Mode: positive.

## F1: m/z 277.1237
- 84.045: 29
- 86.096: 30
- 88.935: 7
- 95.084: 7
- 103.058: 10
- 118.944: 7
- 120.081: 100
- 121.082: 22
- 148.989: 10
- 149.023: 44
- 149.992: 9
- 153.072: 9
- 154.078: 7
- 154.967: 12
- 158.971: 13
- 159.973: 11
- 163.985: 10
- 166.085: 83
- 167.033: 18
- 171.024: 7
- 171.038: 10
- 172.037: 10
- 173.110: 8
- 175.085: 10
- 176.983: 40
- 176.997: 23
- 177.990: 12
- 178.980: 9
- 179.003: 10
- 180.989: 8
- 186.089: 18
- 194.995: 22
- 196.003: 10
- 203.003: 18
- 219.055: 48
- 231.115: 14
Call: Losses from the precursor: CH2O2 to 231.115. Likely formula C14H16N2O4 ([M+H]+, ion C14H17N2O4+). A better scan would help confirm this. Estimated probability 0.73. Retention 7.7 min.
